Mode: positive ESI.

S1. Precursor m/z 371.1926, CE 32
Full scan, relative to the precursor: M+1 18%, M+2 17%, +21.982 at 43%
strong (>30%): 147.0765 [C5H11N2O3+] 130.0499 [C5H8NO3+] 197.1292 [C10H17N2O2+]
medium (5-30%): 110.0719 [C5H8N3+] 84.0445 [C4H6NO+] 86.0964 [C5H12N+] 129.1023 [C6H13N2O+] 72.0808 [C4H10N+] 101.0712 [C4H9N2O+] 206.1024 [C8H16NO5+] 129.0663 [C5H9N2O2+] 156.0783 84.0816 [C5H10N+] 186.1244 [C8H16N3O2+] 102.0555 [C4H8NO2+] 70.0655 [C4H8N+] 201.1246 225.1230 [C11H17N2O3+]
Call: Ion C16H27N4O6+, likely [M+H]+ of C16H26N4O6; structure open. Likely class: Carboxylic acids and derivatives. Estimated probability 0.79. Retention time: 5.2 min.
Structure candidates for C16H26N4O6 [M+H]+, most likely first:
0.07 CC(C)CC(NC(=O)C1CCC(=O)N1)C(=O)NC(CCC(N)=O)C(=O)O (in silico)
0.05 CCC(C)C(NC(=O)C1CCC(=O)N1)C(=O)NC(CCC(N)=O)C(=O)O (in silico)
0.88 other

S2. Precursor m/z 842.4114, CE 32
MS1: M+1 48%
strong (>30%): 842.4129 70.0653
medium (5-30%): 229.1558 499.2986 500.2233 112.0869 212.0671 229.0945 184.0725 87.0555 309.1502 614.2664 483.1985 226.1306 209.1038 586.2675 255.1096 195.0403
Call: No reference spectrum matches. No confident formula. Fragments with one fitting formula: 112.0869 C5H10N3+, 87.0555 C3H7N2O+, 70.0653 C4H8N+. Often a marker: 70.0653 (proline immonium); isomers are possible. Retention time: 5.1 min.

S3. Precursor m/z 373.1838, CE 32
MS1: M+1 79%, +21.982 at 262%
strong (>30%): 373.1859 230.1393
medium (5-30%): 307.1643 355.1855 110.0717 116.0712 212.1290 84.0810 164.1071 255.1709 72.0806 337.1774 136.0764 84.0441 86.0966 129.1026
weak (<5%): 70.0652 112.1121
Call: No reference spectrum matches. No confident formula. Fragments with one fitting formula: 164.1071 C10H14NO+, 136.0764 C8H10NO+, 129.1026 C6H13N2O+, 116.0712 C5H10NO2+, 112.1121 C7H14N+, 110.0717 C5H8N3+, 86.0966 C5H12N+, 84.0810 C5H10N+, 84.0441 C4H6NO+, 72.0806 C4H10N+, 70.0652 C4H8N+. Often a marker: 136.0764 (tyrosine immonium), 110.0717 (histidine immonium), 86.0966 (leucine or isoleucine immonium); isomers are possible. Retention time: 5.1 min.

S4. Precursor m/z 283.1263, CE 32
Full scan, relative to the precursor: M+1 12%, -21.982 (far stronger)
strong (>30%): 283.1262 [C11H20N2NaO5+ (precursor)] 152.0320 [C5H7NNaO3+] 154.0840 [C6H13NNaO2+]
medium (5-30%): 265.1159 [C11H18N2NaO4+] 170.0423 [C5H9NNaO4+] 238.1051 [C10H17NNaO4+] 247.1045
weak (<5%): 136.1124 [C9H14N+] 266.1012 195.1611 110.0713 84.0807
Call: [M+Na]+ of C11H20N2O5; a weak lead is gamma-Glutamylleucine, CC(C)CC(NC(=O)CCC(N)C(=O)O)C(=O)O or something close to it. Likely class: Carboxylic acids and derivatives. Estimated probability 0.53. Retention time: 5.2 min.
Structure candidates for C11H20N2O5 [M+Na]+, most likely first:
0.15 gamma-Glutamylleucine, CC(C)CC(NC(=O)CCC(N)C(=O)O)C(=O)O
0.05 gamma-Glu-Ile, CCC(C)C(NC(=O)CCC(N)C(=O)O)C(=O)O
0.80 other

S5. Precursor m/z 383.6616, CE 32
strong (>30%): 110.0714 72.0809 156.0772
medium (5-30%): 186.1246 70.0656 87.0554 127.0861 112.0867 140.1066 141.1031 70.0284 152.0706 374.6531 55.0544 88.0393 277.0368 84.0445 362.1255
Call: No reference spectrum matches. No confident formula. Fragments with one fitting formula: 156.0772 C6H10N3O2+, 152.0706 C8H10NO2+, 112.0867 C5H10N3+, 110.0714 C5H8N3+, 88.0393 C3H6NO2+, 87.0554 C3H7N2O+, 84.0445 C4H6NO+, 72.0809 C4H10N+, 70.0656 C4H8N+, 70.0284 C3H4NO+, 55.0544 C4H7+. Often a marker: 110.0714 (histidine immonium), 70.0656 (proline immonium); isomers are possible. The spectrum may be mixed. Retention time: 5.1 min.

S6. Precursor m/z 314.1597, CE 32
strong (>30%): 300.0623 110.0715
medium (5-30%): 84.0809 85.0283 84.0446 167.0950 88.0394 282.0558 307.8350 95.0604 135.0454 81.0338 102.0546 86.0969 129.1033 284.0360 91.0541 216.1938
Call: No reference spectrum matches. No confident formula. Fragments with one fitting formula: 110.0715 C5H8N3+, 102.0546 C4H8NO2+, 95.0604 C5H7N2+, 91.0541 C7H7+, 88.0394 C3H6NO2+, 86.0969 C5H12N+, 85.0283 C4H5O2+, 84.0809 C5H10N+, 84.0446 C4H6NO+, 81.0338 C5H5O+. Often a marker: 110.0715 (histidine immonium), 84.0809 (lysine or pipecolate immonium), 84.0446 (glutamate or glutamine fragment); isomers are possible. The spectrum may be mixed. Retention time: 5.1 min.

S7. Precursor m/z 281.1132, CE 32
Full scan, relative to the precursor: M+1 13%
strong (>30%): 120.0809 [C8H10N+] 235.1077 [C12H15N2O3+] 166.0864 [C9H12NO2+]
medium (5-30%): 281.1118 [C13H17N2O5+ (precursor)] 70.0289 [C3H4NO+] 74.0237 [C2H4NO2+]
weak (<5%): 189.1029 [C11H13N2O+] 266.9976
Call: [M+H]+ of C13H16N2O5; best candidate, uncertain: beta-aspartyl-phenylalanine, NC(CC(=O)NC(Cc1ccccc1)C(=O)O)C(=O)O. Estimated probability 0.62. Retention time: 5.1 min.
Structure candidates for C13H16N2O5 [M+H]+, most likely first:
0.62 beta-aspartyl-phenylalanine, NC(CC(=O)NC(Cc1ccccc1)C(=O)O)C(=O)O
0.05 Asp-Phe, NC(CC(=O)O)C(=O)NC(Cc1ccccc1)C(=O)O
0.33 other

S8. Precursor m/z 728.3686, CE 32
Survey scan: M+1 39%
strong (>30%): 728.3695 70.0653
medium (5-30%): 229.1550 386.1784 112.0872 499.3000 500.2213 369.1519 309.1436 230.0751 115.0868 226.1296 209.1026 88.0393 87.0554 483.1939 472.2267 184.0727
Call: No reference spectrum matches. No confident formula. Fragments with one fitting formula: 115.0868 C5H11N2O+, 112.0872 C5H10N3+, 88.0393 C3H6NO2+, 87.0554 C3H7N2O+, 70.0653 C4H8N+. Often a marker: 70.0653 (proline immonium); isomers are possible. Retention time: 5.1 min.

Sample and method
Organism: Homo sapiens
Acquired on: Thermo Q Exactive HF-X Orbitrap
Study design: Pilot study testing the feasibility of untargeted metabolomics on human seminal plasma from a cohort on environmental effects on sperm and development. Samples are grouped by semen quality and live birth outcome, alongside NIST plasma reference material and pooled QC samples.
Birth outcome: Not-live birth
Clinical group: low semen quality
Material: seminal plasma
Run details: seminal quality: LSQ
Study: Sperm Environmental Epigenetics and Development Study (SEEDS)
